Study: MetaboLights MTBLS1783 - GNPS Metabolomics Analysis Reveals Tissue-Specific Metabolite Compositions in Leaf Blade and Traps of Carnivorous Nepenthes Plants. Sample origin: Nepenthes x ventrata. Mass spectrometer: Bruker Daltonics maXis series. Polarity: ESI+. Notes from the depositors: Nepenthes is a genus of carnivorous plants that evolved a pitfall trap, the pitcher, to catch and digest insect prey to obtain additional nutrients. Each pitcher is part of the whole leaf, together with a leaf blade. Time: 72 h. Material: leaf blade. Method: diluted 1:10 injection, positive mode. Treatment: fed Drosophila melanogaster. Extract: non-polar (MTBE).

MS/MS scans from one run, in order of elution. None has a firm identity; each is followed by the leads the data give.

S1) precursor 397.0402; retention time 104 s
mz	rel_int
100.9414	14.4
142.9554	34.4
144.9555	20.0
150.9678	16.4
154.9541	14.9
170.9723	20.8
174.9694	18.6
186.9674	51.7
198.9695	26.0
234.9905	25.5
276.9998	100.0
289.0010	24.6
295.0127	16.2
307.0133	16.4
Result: Reads as inorganic or metal-containing ion. Estimated probability 0.65.

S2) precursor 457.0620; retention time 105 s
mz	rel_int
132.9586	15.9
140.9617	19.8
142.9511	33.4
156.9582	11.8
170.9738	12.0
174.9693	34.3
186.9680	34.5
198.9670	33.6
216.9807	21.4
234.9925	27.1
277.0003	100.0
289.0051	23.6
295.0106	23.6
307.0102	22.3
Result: Reads as inorganic or metal-containing ion. Estimated probability 0.80.

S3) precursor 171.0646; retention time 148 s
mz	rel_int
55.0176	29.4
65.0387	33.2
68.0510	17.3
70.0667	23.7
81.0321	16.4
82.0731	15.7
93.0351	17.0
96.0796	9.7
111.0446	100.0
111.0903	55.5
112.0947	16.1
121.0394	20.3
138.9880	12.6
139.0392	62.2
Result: Precursor loses CH4O to 139.0392, C2H4O2 to 111.0446. Low-mass fragments fit 139.0392 C7H7O3+, 111.0446 C6H7O2+, 65.0387 C5H5+, 55.0176 C3H3O+.

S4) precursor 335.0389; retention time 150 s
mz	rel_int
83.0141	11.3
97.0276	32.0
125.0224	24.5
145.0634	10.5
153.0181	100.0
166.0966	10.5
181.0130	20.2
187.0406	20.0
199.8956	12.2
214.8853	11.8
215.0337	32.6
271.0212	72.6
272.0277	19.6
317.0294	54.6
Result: Best ion formula, uncertain: C15H11O9+. A better scan would help confirm this. Estimated probability 0.85.
Possible structures for C15H10O9 [M+H]+ (probability): Hibiscetin, O=c1c(O)c(-c2cc(O)c(O)c(O)c2)oc2c(O)c(O)cc(O)c12, p=0.10 | O=C(O)CC1OC(=O)C=C1c1oc2cc(O)cc(O)c2c(=O)c1O, p=0.04 | 3,5,6,7,2',3',4'-Heptahydroxyflavone, O=c1c(O)c(-c2ccc(O)c(O)c2O)oc2cc(O)c(O)c(O)c12, p=0.03 | other, p=0.83
Fragment ions: m/z 97.0276 C5H5O2+ | m/z 125.0224 C6H5O3+ | m/z 153.0181 C7H5O4+ | m/z 181.0130 C8H5O5+ | m/z 215.0337 C12H7O4+ | m/z 317.0294 C15H9O8+

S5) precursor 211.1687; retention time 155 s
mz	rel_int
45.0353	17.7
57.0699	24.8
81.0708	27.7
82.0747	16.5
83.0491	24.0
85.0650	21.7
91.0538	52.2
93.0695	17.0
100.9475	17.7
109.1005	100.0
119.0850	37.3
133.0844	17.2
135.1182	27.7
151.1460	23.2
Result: Ion formula C13H23O2+; adduct and structure open.

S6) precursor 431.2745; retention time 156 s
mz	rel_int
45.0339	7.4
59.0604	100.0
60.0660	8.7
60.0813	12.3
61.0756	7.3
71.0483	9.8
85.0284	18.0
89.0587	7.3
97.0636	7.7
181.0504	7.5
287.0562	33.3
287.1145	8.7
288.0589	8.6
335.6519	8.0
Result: Low-mass fragments fit 89.0587 C4H9O2+, 85.0284 C4H5O2+, 61.0756 C2H9N2+, 60.0813 C3H10N+, 59.0604 C2H7N2+, 45.0339 C2H5O+. Often a marker: 85.0284 (the acylcarnitine marker); isomers are possible.

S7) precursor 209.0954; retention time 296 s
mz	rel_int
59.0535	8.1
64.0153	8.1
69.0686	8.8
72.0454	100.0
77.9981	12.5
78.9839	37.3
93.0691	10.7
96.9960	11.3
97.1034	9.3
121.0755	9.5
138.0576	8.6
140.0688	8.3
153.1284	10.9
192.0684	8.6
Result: Best ion formula, uncertain: C7H17N2O3S+. This spectrum alone may not be enough to confirm it.

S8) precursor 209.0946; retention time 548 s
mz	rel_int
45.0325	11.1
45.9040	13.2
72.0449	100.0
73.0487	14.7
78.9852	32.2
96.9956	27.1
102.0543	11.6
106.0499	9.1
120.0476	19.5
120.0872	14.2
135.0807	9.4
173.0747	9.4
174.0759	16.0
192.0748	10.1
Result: Best ion formula, uncertain: C7H17N2O3S+. This spectrum alone may not be enough to confirm it. Estimated probability 0.84.
Fragment ions: m/z 45.0325 C2H5O+ | m/z 72.0449 C3H6NO+ | m/z 78.9852 CH3O2S+ | m/z 96.9956 CH5O3S+ | m/z 102.0543 C4H8NO2+ | m/z 106.0499 C3H8NO3+ | m/z 120.0476 C4H10NOS+ | m/z 173.0747 C7H13N2OS+

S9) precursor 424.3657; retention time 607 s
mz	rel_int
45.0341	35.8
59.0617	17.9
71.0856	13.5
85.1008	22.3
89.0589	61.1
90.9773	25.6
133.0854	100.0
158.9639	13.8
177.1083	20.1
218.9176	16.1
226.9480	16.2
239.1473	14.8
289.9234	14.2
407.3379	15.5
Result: Low-mass fragments fit 89.0589 C4H9O2+, 85.1008 C6H13+, 71.0856 C5H11+, 45.0341 C2H5O+. Often a marker: 89.0589 (polyethylene glycol unit); isomers are possible.

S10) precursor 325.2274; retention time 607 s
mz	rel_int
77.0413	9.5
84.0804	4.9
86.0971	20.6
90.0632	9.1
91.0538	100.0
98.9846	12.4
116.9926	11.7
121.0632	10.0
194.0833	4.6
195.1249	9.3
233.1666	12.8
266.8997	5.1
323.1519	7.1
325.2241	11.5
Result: Likely Denatonium, CC[N+](CC)(CC(=O)Nc1c(C)cccc1C)Cc1ccccc1 (C21H29N2O, [M]+). Estimated probability 0.85.
Possible structures for C21H29N2O [M]+ (probability): Denatonium, CC[N+](CC)(CC(=O)Nc1c(C)cccc1C)Cc1ccccc1, p=0.85 | other, p=0.15
Fragment ions: m/z 84.0804 C5H10N+ | m/z 86.0971 C5H12N+ | m/z 91.0538 C7H7+ benzyl/tropylium | m/z 325.2241 C21H29N2O+ (precursor)

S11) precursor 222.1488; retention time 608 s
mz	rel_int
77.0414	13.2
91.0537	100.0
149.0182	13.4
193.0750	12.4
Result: Best ion formula, uncertain: C13H20NO2+. Estimated probability 0.71.
Fragment ions: m/z 91.0537 C7H7+

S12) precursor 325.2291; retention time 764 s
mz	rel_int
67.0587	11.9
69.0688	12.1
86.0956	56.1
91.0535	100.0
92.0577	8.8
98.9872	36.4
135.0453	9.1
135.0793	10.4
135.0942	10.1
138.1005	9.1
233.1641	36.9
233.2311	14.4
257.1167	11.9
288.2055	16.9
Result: Low-mass fragments fit 91.0535 C7H7+, 86.0956 C5H12N+. Often a marker: 91.0535 (benzyl or tropylium), 86.0956 (leucine or isoleucine immonium); isomers are possible.

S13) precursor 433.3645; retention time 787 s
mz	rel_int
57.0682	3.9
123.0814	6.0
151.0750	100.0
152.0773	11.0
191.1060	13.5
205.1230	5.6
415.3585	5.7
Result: Tentative formulas, best first: C28H49O3+ 0.15.

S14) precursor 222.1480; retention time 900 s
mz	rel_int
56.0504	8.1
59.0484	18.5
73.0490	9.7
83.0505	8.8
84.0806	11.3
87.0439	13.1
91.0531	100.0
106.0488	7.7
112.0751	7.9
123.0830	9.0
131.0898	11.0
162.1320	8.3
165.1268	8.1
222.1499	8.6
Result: Best ion formula, uncertain: C13H20NO2+. Estimated probability 0.80.
Fragment ions: m/z 59.0484 C3H7O+ | m/z 84.0806 C5H10N+ | m/z 87.0439 C4H7O2+ | m/z 91.0531 C7H7+ | m/z 112.0751 C6H10NO+ | m/z 165.1268 C11H17O+ | m/z 222.1499 C13H20NO2+ (precursor)

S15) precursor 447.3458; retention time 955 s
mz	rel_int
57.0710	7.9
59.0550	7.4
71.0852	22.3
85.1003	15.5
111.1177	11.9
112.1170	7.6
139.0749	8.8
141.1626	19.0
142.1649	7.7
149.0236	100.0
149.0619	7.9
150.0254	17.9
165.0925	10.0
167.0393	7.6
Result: Likely formula C28H46O4 ([M+H]+, ion C28H47O4+). Estimated probability 0.85.
Fragment ions: m/z 71.0852 C5H11+ | m/z 85.1003 C6H13+ | m/z 139.0749 C8H11O2+ | m/z 141.1626 C10H21+ | m/z 149.0236 C8H5O3+

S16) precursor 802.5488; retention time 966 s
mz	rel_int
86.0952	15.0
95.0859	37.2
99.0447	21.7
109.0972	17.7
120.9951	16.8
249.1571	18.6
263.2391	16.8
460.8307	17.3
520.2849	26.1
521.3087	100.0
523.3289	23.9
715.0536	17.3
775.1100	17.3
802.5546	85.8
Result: Low-mass fragments fit 99.0447 C5H7O2+, 95.0859 C7H11+.

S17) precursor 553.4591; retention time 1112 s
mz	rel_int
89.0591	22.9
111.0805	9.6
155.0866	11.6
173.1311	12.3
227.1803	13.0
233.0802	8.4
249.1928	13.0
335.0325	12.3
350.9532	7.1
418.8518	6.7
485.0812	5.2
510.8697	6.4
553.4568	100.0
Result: Ion formula C35H62NaO3+; adduct and structure open. This ion alone may not settle the call.

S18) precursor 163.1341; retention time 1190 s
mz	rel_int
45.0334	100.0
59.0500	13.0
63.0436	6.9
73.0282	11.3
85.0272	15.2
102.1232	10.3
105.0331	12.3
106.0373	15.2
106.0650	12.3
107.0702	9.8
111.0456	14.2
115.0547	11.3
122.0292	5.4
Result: Low-mass fragments fit 107.0702 C4H11O3+, 106.0650 C7H8N+, 63.0436 C2H7O2+, 45.0334 C2H5O+.

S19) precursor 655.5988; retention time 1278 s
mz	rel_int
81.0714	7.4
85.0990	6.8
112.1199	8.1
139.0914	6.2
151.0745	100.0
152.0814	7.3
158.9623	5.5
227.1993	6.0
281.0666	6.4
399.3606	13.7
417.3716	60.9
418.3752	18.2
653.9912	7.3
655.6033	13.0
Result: Best ion formula, uncertain: C44H79O3+. A better scan would help confirm this. Estimated probability 0.81.
Possible structures for C44H78O3 [M+H]+ (probability): CCCCCCCCCCCCCCCC(=O)Oc1cc2c(c(C)c1C)OC(C)(CCCC(C)CCCC(C)CCCC(C)C)CC2, p=0.14 | CCCCCCCCCCCCCCCC(=O)Oc1cc2c(c(C)c1C)OC(C)C(CCCC(C)CCCC(C)CCCC(C)C)C2, p=0.10 | other, p=0.76
Fragment ions: m/z 151.0745 C9H11O2+ | m/z 227.1993 C14H27O2+ | m/z 399.3606 C28H47O+ | m/z 417.3716 C28H49O2+ | m/z 655.6033 C44H79O3+ (precursor)

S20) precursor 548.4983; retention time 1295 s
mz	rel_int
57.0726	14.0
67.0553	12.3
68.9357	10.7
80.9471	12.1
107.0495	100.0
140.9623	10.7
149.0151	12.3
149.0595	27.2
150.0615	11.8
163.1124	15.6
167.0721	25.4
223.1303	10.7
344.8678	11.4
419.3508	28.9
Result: Low-mass fragments fit 107.0495 C7H7O+.

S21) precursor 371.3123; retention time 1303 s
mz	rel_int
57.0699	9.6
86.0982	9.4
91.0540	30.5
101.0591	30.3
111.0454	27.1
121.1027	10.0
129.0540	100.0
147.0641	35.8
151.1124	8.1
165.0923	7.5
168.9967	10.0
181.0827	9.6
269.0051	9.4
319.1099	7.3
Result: Ion formula C22H43O4+; adduct and structure open. A better scan would help confirm this. Estimated probability 0.95.
Fragment ions: m/z 57.0699 C4H9+ | m/z 91.0540 C7H7+ | m/z 101.0591 C5H9O2+ | m/z 129.0540 C6H9O3+ | m/z 147.0641 C6H11O4+ | m/z 151.1124 C10H15O+

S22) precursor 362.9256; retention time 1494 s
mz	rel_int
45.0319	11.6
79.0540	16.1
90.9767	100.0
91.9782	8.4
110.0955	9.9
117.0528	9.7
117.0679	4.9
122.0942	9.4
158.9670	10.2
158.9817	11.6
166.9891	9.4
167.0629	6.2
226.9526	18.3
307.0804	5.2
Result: Low-mass fragments fit 110.0955 C7H12N+, 79.0540 C6H7+.

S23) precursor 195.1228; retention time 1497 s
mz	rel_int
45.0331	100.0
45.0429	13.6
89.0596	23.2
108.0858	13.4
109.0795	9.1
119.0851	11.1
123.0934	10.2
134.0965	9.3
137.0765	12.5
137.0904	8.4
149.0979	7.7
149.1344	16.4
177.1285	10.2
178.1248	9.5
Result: Likely formula C8H18O5 ([M+H]+, ion C8H19O5+). Estimated probability 0.75.
Fragment ions: m/z 45.0331 C2H5O+ | m/z 89.0596 C4H9O2+

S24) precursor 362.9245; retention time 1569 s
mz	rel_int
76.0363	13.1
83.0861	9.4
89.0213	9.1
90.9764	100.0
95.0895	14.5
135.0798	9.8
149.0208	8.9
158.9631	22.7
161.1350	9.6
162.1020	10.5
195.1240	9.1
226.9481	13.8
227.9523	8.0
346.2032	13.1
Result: Low-mass fragments fit 162.1020 C9H12N3+, 83.0861 C6H11+.

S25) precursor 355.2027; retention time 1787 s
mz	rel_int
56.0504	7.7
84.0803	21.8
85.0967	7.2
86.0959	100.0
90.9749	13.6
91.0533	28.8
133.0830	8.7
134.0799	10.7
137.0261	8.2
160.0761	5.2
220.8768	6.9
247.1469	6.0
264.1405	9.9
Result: Best ion formula, uncertain: C21H27N2O3+. A better scan would help confirm this. Estimated probability 0.90.
Fragment ions: m/z 84.0803 C5H10N+ | m/z 86.0959 C5H12N+ | m/z 91.0533 C7H7+ | m/z 134.0799 C5H12NO3+ | m/z 160.0761 C10H10NO+ | m/z 247.1469 C19H19+
